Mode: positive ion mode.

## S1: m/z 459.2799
246.1334 = 0.245
133.0857 = 0.414 C6H13O3+
105.0552 = 0.054 C4H9O3+
89.0598 = 1.000 C4H9O2+
76.0927 = 0.045
61.0248 = 0.044
Best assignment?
Likely decaethylene glycol, OCCOCCOCCOCCOCCOCCOCCOCCOCCOCCO (C20H42O11, [M+H]+). Likely class: Organooxygen compounds. Retention time: 2.8 min.
Chance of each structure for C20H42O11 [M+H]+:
decaethylene glycol, OCCOCCOCCOCCOCCOCCOCCOCCOCCOCCO, p=0.88
something else, p=0.12

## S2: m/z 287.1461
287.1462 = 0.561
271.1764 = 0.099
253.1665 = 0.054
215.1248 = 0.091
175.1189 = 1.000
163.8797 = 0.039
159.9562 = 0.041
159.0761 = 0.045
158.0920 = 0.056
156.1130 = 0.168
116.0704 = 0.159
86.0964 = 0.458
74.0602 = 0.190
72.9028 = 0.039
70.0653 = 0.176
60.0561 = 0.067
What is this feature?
Candidate ion formulas, none certain: C10H19N6O4+ 0.40. Fragments with one fitting formula: 158.0920 C6H12N3O2+, 156.1130 C7H14N3O+, 116.0704 C5H10NO2+, 86.0964 C5H12N+, 74.0602 C3H8NO+, 70.0653 C4H8N+. Commonly read as 86.0964 (leucine or isoleucine immonium), 70.0653 (proline immonium), though other structures fit. Retention time: 3.0 min.

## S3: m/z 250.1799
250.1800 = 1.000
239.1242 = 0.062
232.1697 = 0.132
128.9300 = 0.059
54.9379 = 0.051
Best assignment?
Composition C15H24NO2+; not identified further. Retention time: 3.1 min.

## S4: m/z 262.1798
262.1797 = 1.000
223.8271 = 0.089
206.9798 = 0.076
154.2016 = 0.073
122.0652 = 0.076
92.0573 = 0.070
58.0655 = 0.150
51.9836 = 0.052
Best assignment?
Tentative composition C16H24NO2+. Retention time: 3.4 min.

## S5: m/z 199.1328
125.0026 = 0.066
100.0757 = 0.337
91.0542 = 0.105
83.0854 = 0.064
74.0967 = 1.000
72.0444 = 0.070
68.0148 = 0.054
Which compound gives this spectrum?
Tentative composition C11H19O3+. This ion alone may not settle the call. Some main peaks are unassigned, so the spectrum may be mixed. Retention time: 3.6 min.

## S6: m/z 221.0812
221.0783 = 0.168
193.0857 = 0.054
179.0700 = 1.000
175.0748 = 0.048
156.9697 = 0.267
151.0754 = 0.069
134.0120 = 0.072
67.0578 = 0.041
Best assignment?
Candidate ion formulas, none certain: C12H13O4+ 0.82. Assuming C12H13O4+: assigned ions: 193.0857 C11H13O3+, 179.0700 C10H11O3+, 175.0748 C11H11O2+, 151.0754 C9H11O2+. Precursor loses C2H2O to 179.0700. Retention time: 3.8 min.

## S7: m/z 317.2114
317.2108 = 1.000 precursor
315.3936 = 0.067
305.7636 = 0.058
259.1817 = 0.069
189.1120 = 0.133
163.9575 = 0.069
152.0034 = 0.066
129.0540 = 0.076 C6H9O3+
125.0959 = 0.137 C8H13O+
117.9793 = 0.055
111.0803 = 0.080 C7H11O+
111.0440 = 0.105 C6H7O2+
83.0857 = 0.064 C6H11+
83.0493 = 0.089 C5H7O+
81.0339 = 0.052 C5H5O+
69.0338 = 0.114 C4H5O+
55.0547 = 0.054 C4H7+
Identity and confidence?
Tentative composition C20H29O3+. Retention time: 3.9 min.

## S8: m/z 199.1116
199.1120 = 0.049 precursor
181.1582 = 0.064
163.1484 = 0.206
135.1165 = 0.048
121.0648 = 0.641 C8H9O+ (C6H6 lost)
111.0809 = 0.060 C7H11O+ (C7H4 lost)
107.0855 = 0.059 C8H11+ (C6H4O lost)
105.0699 = 1.000 C8H9+ (C6H6O lost)
100.0758 = 0.323
97.1011 = 0.066
95.0851 = 0.054 C7H11+
93.0698 = 0.048 C7H9+
91.0541 = 0.193 C7H7+
83.0857 = 0.265 C6H11+
81.0701 = 0.083 C6H9+
74.0967 = 0.719
69.0701 = 0.148 C5H9+
55.0547 = 0.051 C4H7+
Annotation?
Tentative composition C14H15O+. Retention time: 4.3 min.
Chance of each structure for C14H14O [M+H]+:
6-(1-phenylethyl)cyclohexa-2,4-dien-1-one, CC(c1ccccc1)C1C=CC=CC1=O, p=0.13
4-methyl-3-phenylcyclohexa-1,5-diene-1-carbaldehyde, CC1C=CC(C=O)=CC1c1ccccc1, p=0.08
4-Phenethylphenol, Oc1ccc(CCc2ccccc2)cc1, p=0.05
something else, p=0.74

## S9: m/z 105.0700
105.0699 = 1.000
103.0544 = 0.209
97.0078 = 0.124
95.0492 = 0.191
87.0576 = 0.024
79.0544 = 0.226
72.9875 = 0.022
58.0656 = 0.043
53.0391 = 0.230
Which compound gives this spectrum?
Composition C8H9+; not identified further. Retention time: 4.3 min.

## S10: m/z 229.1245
229.1234 = 0.059 precursor
151.0752 = 0.390 C9H11O2+ (C3H10S lost)
137.0591 = 0.055 C8H9O2+ (C4H12S lost)
119.0486 = 0.071 C8H7O+
105.0699 = 1.000 C8H9+
101.0418 = 0.100 C5H9S+
91.0540 = 0.063 C7H7+
87.0264 = 0.371 C4H7S+
81.0701 = 0.585 C6H9+
79.0542 = 0.049 C6H7+
67.0545 = 0.325 C5H7+
Which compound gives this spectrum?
Tentative composition C12H21O2S+. A better scan would help confirm this. Retention time: 4.3 min.

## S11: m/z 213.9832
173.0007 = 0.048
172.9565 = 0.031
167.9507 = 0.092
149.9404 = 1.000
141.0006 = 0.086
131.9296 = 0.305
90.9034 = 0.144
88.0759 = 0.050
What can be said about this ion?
Reads as inorganic or metal-containing ion. Retention time: 4.5 min.

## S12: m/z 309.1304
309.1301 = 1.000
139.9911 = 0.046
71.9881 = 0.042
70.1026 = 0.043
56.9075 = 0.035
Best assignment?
Tentative composition C14H22NaO6+. This ion alone may not settle the call. Retention time: 4.9 min.

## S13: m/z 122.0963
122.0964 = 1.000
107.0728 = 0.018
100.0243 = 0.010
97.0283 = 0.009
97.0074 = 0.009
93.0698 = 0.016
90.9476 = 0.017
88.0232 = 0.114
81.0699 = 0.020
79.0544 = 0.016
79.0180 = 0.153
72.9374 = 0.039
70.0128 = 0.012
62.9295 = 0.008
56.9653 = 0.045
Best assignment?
Likely formula C8H11N ([M+H]+, ion C8H12N+). Retention time: 4.9 min.

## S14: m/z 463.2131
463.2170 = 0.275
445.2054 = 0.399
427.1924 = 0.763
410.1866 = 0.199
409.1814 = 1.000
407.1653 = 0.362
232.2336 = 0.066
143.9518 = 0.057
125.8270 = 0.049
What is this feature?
Candidate ion formulas, none certain: C28H32ClN2O2+ 0.30. Precursor loses 2 H2O to 427.1924, 3 H2O to 409.1814. Retention time: 5.0 min.

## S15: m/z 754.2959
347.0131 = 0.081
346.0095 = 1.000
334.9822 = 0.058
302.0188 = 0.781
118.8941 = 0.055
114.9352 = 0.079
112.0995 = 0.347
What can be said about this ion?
Candidate ion formulas, none certain: C41H44N3O11+ 0.15. Retention time: 5.0 min.

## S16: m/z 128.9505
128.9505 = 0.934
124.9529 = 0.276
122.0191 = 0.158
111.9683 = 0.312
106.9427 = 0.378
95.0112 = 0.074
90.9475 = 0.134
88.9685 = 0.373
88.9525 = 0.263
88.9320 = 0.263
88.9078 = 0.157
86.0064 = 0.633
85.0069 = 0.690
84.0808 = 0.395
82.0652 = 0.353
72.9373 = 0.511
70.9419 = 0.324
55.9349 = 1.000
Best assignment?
Reads as inorganic or metal-containing ion. Retention time: 5.0 min.

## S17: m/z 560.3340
542.3260 = 0.082 C28H49NO7P+ (H2O lost)
318.7018 = 0.065
204.8952 = 0.067
184.0732 = 0.952 C5H15NO4P+
174.7841 = 0.073
156.9501 = 0.063
104.1069 = 1.000 C5H14NO+
86.0965 = 0.291 C5H12N+
81.0832 = 0.064
73.9467 = 0.053
56.0586 = 0.049
Annotation?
Likely formula C28H50NO8P ([M+H]+, ion C28H51NO8P+). Likely class: Glycerophospholipids. Retention time: 5.2 min.

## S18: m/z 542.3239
184.0732 = 1.000 C5H15NO4P+
165.6202 = 0.054
164.7324 = 0.051
110.3208 = 0.043
104.1069 = 0.771 C5H14NO+
86.0965 = 0.112 C5H12N+
68.5968 = 0.044
63.8335 = 0.037
52.5471 = 0.036
52.5373 = 0.034
Which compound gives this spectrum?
Probably LPC 20:5, C28H48NO7P, as [M+H]+. Retention time: 5.2 min.

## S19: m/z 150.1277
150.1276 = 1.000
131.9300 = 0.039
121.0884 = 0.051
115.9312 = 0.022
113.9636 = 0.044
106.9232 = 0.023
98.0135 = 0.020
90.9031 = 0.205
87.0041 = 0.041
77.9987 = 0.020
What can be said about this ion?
Composition C10H16N+; not identified further. Retention time: 5.3 min.

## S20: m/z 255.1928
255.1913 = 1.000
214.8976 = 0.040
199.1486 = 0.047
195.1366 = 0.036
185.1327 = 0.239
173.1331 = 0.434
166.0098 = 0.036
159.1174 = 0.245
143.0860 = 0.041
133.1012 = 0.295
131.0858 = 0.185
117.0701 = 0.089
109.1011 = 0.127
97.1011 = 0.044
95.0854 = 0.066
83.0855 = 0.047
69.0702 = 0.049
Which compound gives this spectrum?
Unassigned. Retention time: 5.9 min.

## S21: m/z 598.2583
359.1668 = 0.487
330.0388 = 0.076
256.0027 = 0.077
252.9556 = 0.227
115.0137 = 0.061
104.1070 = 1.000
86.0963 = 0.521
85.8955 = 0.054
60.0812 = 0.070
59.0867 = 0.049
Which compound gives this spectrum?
Fragments with one fitting formula: 104.1070 C5H14NO+, 86.0963 C5H12N+, 60.0812 C3H10N+. Commonly read as 104.1070 (choline), 86.0963 (leucine or isoleucine immonium), though other structures fit. Retention time: 6.1 min.

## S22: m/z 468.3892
321.8936 = 0.047
188.1421 = 0.046
133.0856 = 0.454
89.0596 = 1.000
85.1012 = 0.086 C6H13+
71.0858 = 0.216 C5H11+
57.0703 = 0.237 C4H9+
What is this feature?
[M+NH4]+ of C24H50O7; a weak lead is Hexaethylene glycol monododecyl ether, CCCCCCCCCCCCOCCOCCOCCOCCOCCOCCO or something close to it. Likely class: Organooxygen compounds. Retention time: 7.1 min.
Chance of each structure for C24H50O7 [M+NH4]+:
Hexaethylene glycol monododecyl ether, CCCCCCCCCCCCOCCOCCOCCOCCOCCOCCO, p=0.59
something else, p=0.41

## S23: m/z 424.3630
407.3330 = 0.083
306.8255 = 0.062
265.1916 = 0.060
239.1474 = 0.090
224.1655 = 0.055
177.1122 = 0.069
133.0857 = 0.382
111.8464 = 0.057
89.0598 = 1.000
85.1011 = 0.116 C6H13+
71.0858 = 0.137 C5H11+
57.0703 = 0.264 C4H9+
What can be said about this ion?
[M+NH4]+ of C22H46O6; a weak lead is Laureth-5, CCCCCCCCCCCCOCCOCCOCCOCCOCCO or something close to it. Likely class: Organooxygen compounds. Retention time: 7.1 min.
Chance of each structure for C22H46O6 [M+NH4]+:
Laureth-5, CCCCCCCCCCCCOCCOCCOCCOCCOCCO, p=0.68
CCCCCC(C)CCCCCOCCOCCOCCOCCOCCO, p=0.07
CCCCCCCCC(C)CCOCCOCCOCCOCCOCCO, p=0.06
CCCCCCC(C)CCCCOCCOCCOCCOCCOCCO, p=0.03
something else, p=0.16

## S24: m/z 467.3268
414.4185 = 0.069
205.0974 = 0.401 C11H13N2O2+
188.0703 = 1.000 C11H10NO2+
172.0516 = 0.067
159.0915 = 0.333 C10H11N2+
146.0604 = 0.114 C9H8NO+
79.0896 = 0.080
Annotation?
Tentatively the lipid FA 18:2 amide of tryptophan (C29H42N2O3, [M+H]+). Retention time: 7.7 min.

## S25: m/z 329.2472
329.2478 = 1.000 precursor
282.8821 = 0.065
264.8731 = 0.136
260.1685 = 0.058
226.8941 = 0.106
208.8828 = 0.098
163.1474 = 0.076 C12H19+
161.1331 = 0.070 C12H17+
133.1007 = 0.089 C10H13+
131.0853 = 0.131 C10H11+
121.1012 = 0.087 C9H13+
109.1010 = 0.062 C8H13+
107.0853 = 0.057 C8H11+
102.1219 = 0.055
95.0858 = 0.081 C7H11+
93.0701 = 0.097 C7H9+
91.0543 = 0.056 C7H7+
81.0701 = 0.085 C6H9+
Best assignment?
Tentative composition C22H33O2+. Retention time: 7.8 min.

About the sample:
Organism: Rattus norvegicus
Mass spectrometer: Q Exactive
Preparation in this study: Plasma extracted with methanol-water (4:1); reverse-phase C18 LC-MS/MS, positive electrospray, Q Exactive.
Time: day 60
Light cycle: circadian disruption
Method: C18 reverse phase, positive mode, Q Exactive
Extract: methanol-water (4:1)
Latitude and longitude as deposited: 40.10 N, 102.50 W
Material: blood plasma
Treatment: control diet
Strain: Sprague-Dawley
Study: ONR Primary - Rat - plasma
